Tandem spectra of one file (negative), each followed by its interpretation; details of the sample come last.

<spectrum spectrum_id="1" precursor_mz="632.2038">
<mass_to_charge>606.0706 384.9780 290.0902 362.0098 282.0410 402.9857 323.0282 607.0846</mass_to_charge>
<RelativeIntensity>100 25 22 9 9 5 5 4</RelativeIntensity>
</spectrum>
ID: The ion is C23H38NO19-. Some main peaks are unassigned, so the spectrum may be mixed. Elutes at 435 s.

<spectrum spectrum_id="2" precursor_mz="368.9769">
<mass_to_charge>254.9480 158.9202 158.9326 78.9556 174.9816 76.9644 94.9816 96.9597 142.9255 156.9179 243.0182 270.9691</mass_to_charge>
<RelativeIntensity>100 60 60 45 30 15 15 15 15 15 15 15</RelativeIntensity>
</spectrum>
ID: Reads as inorganic or metal-containing ion. Estimated probability 0.65. Elutes at 437 s.

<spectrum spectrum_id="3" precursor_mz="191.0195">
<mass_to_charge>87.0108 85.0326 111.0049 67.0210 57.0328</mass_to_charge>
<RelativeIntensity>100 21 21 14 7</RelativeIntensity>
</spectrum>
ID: [M-H]- of C6H8O7: Citric acid, O=C(O)CC(O)(CC(=O)O)C(=O)O. Some main peaks are unassigned, so the spectrum may be mixed. Elutes at 435 s.

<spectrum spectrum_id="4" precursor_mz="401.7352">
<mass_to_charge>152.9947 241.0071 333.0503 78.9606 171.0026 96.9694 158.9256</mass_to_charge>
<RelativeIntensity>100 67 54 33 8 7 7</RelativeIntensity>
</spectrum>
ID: Reads as inorganic or metal-containing ion. A better scan would help confirm this. Estimated probability 0.78. Elutes at 438 s.

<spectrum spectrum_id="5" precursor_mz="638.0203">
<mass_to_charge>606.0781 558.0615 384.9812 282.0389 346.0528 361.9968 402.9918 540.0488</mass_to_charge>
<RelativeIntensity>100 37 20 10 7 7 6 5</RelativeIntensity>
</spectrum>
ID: Tentative composition C15H22N5O17P2S-. A better scan would help confirm this. Some main peaks are unassigned, so the spectrum may be mixed. Elutes at 436 s.

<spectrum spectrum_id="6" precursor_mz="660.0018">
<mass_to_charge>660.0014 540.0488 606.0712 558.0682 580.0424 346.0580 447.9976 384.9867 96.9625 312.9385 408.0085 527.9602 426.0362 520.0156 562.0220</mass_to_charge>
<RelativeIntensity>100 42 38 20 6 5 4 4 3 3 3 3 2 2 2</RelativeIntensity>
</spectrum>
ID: Tentative composition C15H21N5NaO17P2S-. This ion alone may not settle the call. Elutes at 436 s.

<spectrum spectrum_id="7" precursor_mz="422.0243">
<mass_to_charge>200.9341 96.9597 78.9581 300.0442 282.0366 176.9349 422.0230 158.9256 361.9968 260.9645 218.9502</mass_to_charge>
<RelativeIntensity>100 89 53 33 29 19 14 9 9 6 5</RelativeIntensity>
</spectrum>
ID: Ion C10H18NO13P2-, likely [M-H]- of C10H19NO13P2; structure open. Estimated probability 0.85. Elutes at 436 s.

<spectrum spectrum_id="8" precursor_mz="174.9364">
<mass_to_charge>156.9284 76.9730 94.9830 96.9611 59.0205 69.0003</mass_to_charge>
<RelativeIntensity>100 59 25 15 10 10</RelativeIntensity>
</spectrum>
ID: Reads as inorganic or metal-containing ion. Estimated probability 0.80. Elutes at 437 s.

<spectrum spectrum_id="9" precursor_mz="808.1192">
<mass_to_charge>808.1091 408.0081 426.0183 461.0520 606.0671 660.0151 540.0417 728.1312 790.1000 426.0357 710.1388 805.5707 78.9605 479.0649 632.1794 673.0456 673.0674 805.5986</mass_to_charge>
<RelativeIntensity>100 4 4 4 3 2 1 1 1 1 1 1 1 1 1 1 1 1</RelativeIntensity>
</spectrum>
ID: Likely Acetyl-CoA, CC(=O)SCCNC(=O)CCNC(=O)C(O)C(C)(C)COP(=O)(O)OP(=O)(O)OCC1OC(n2cnc3c(N)ncnc32)C(O)C1OP(=O)(O)O or a close isomer (C23H38N7O17P3S, [M-H]-). Estimated probability 0.87. Elutes at 436 s.
Candidates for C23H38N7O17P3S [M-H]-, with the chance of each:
  Acetyl-CoA, CC(=O)SCCNC(=O)CCNC(=O)C(O)C(C)(C)COP(=O)(O)OP(=O)(O)OCC1OC(n2cnc3c(N)ncnc32)C(O)C1OP(=O)(O)O: 0.32
  CC(=O)SCCNC(=O)CCNC(=O)C(O)C(C)(C)COP(=O)(O)OP(=O)(O)OCC1OC(n2cnc3c(N)ncnc32)C(OP(=O)(O)O)C1O: 0.08
  CC(C)(COP(=O)(O)OP(=O)(O)OCC1OC(n2cnc3c(N)ncnc32)C(O)C1OP(=O)(O)O)C(O)C(=O)NCCC(=O)NCCSCC=O: 0.07
  other: 0.53

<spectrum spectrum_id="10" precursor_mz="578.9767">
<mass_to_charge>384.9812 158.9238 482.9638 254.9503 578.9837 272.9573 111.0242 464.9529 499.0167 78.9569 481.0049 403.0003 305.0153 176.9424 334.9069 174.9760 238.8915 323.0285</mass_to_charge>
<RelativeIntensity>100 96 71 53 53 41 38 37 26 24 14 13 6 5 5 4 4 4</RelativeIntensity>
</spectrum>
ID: Reads as inorganic or metal-containing ion. Estimated probability 0.80. Elutes at 438 s.

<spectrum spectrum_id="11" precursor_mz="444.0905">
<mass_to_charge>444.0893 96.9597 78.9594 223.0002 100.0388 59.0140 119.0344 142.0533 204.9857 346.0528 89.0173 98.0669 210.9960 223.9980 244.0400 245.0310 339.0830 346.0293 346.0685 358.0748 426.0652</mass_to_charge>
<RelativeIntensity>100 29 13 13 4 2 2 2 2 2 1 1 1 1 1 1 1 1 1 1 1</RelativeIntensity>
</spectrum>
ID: Reads as inorganic or metal-containing ion. A better scan would help confirm this. Estimated probability 0.78. Elutes at 436 s.

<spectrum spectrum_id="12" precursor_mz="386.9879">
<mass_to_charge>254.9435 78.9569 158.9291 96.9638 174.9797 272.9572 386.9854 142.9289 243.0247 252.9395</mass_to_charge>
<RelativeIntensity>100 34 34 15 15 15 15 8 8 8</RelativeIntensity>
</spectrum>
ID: Reads as inorganic or metal-containing ion. Estimated probability 0.65. Elutes at 437 s.

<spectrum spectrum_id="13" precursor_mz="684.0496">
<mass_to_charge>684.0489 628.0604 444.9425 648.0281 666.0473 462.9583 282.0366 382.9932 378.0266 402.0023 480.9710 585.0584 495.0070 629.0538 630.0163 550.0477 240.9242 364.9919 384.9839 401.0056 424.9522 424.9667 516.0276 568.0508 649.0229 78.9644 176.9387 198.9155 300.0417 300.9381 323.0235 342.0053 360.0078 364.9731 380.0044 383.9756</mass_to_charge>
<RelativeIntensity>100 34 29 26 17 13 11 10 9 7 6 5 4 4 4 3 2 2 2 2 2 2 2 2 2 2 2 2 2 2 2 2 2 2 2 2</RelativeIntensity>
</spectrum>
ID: Neutral losses: 2 H2O to 648.0281, 3 H2O to 630.0163, C8H13NO5 to 480.9710. Elutes at 439 s.

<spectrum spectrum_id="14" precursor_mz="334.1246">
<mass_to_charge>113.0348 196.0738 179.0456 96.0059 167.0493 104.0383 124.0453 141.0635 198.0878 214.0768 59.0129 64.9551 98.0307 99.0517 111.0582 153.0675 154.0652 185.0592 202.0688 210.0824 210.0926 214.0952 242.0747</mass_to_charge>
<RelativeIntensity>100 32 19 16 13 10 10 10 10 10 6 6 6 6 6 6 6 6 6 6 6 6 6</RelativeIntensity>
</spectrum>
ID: Low-mass fragments fit 113.0348 C4H5N2O2-, 59.0129 C2H3O2-. Elutes at 435 s.

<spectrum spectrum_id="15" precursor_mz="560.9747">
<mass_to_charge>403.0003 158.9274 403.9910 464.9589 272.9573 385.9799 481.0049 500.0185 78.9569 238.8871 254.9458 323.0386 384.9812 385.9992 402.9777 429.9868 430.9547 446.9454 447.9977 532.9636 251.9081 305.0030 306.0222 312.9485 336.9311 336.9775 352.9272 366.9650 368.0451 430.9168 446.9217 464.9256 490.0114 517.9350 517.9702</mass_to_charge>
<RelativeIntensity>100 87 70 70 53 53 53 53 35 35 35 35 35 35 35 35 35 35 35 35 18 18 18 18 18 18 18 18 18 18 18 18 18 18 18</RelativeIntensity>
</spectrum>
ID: Reads as inorganic or metal-containing ion. Estimated probability 0.65. Elutes at 439 s.

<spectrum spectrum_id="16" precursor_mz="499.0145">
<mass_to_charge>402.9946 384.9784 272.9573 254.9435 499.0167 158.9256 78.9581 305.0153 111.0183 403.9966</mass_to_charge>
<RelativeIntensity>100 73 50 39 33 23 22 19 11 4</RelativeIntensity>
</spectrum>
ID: Reads as inorganic or metal-containing ion. Estimated probability 0.80. Elutes at 437 s.

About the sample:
Organism: Homo sapiens
Instrument: ABI Sciex 6600 TripleTOF
Run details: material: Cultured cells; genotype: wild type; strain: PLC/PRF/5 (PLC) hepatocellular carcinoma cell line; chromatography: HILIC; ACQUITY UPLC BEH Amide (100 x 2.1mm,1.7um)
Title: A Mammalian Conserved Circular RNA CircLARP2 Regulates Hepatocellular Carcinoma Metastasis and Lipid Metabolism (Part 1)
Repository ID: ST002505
